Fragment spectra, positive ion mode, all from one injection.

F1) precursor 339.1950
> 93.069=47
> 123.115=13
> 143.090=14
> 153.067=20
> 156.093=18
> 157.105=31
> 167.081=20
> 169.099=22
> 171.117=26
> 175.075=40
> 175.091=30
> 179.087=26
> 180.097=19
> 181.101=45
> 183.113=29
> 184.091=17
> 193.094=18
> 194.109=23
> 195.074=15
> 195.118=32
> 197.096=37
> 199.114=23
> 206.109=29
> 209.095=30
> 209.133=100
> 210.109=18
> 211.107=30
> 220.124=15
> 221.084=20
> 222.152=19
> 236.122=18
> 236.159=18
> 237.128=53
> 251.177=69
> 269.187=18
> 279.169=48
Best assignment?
Ion formula probably C22H27O3+. This ion alone may not settle the call. Retention 429 s.

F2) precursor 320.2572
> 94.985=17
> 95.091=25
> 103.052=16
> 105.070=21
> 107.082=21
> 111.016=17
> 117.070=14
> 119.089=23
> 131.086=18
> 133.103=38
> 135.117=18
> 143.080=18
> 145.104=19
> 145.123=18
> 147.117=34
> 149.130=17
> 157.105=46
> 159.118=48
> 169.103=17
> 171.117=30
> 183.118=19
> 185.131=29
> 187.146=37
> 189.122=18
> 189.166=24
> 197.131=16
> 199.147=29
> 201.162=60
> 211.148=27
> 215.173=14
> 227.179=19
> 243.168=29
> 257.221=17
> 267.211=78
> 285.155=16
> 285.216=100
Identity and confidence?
Ion C20H34NO2+, likely [M+NH4]+ of C20H30O2; structure open. Retention 430 s.

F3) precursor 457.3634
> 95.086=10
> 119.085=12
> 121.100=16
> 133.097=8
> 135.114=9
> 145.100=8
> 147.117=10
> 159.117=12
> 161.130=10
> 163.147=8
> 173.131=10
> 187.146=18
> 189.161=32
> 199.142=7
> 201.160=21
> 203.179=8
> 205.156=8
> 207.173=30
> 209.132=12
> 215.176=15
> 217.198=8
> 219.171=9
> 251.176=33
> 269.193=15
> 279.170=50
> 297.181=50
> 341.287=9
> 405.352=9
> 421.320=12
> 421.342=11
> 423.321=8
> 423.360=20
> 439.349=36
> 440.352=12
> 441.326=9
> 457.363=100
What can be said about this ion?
Mass differences fit 2 H2O to 421.342. Low-mass fragments fit 173.131 C13H17+, 163.147 C12H19+, 159.117 C12H15+, 147.117 C11H15+, 145.100 C11H13+, 119.085 C9H11+. Formula: undetermined. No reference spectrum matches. Retention 431 s.

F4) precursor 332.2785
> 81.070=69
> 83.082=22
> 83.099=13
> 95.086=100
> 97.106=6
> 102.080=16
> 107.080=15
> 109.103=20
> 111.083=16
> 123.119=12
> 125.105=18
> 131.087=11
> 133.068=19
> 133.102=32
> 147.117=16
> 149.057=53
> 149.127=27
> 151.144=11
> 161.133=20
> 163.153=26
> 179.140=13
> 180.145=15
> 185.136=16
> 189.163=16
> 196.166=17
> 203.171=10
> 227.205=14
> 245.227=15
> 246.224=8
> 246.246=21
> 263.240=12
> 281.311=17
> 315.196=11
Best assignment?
Low-mass fragments fit 107.080 C3H11N2O2+, 81.070 C6H9+. Formula: undetermined. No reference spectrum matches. Retention 432 s.

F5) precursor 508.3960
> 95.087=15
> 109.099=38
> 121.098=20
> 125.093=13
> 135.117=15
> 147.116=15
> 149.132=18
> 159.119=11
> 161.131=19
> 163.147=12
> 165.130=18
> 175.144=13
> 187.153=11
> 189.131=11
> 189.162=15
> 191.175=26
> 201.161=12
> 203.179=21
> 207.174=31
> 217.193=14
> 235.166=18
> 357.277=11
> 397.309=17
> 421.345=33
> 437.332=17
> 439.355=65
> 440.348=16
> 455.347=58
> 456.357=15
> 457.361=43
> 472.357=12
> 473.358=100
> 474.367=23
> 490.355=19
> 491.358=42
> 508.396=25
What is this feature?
Ion C30H54NO5+, likely [M+NH4]+ of C30H50O5; structure open. Retention 433 s.

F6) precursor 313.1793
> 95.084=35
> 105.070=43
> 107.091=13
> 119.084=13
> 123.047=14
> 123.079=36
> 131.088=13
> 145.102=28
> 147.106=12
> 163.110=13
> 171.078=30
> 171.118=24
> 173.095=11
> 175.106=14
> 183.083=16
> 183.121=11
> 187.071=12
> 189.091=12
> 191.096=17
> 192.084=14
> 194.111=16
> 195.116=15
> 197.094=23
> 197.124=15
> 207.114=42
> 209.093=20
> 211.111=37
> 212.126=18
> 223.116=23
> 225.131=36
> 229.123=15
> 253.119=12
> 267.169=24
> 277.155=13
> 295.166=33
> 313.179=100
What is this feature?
Ion formula probably C20H25O3+. A better scan would help confirm this. Retention 434 s.

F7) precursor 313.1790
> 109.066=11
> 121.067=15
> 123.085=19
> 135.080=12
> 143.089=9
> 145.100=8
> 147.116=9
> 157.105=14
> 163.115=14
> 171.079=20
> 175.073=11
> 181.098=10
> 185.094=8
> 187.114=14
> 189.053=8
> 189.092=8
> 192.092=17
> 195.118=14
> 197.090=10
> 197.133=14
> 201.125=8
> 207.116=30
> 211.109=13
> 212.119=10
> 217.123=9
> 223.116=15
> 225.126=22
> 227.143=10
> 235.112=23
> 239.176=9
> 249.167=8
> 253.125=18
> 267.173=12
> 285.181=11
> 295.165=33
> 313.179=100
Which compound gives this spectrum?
Ion formula probably C20H25O3+. May be an in-source fragment. Retention 435 s.

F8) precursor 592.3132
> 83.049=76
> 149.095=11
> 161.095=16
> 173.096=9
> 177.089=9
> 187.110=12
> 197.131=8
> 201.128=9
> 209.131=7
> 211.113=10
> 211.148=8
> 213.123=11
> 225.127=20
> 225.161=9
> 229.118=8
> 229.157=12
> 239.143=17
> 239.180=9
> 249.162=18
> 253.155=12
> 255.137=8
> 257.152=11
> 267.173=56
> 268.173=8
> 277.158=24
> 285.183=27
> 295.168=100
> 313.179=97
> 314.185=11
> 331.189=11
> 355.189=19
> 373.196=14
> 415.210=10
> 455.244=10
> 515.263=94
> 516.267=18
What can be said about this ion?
Low-mass fragments fit 149.095 C10H13O+, 83.049 C5H7O+. Tentative formulas, best first: C28H52NO8P2+ (100% of fragment height). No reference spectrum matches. Retention 435 s.

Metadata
Source: Euphorbia abdelkuri
MS platform: maXis
Preparation in this study: Frozen whole plants ground, extracted with ethyl acetate then acetonitrile under sonication, redissolved at 10 mg/ml in methanol/acetonitrile 3:7 with ammonium formate; qTOF maXis II, ESI positive, reverse phase C18.
This injection: extract: ethyl acetate then acetonitrile; method: LC-MS/MS reverse phase C18, ESI positive, qTOF maXis II; setting: botanical garden greenhouse; material: whole plant, pooled specimens
Title: Metabolomic profiles of 43 Euphorbia species
Tags: Euphorbia, LC-MS
MassIVE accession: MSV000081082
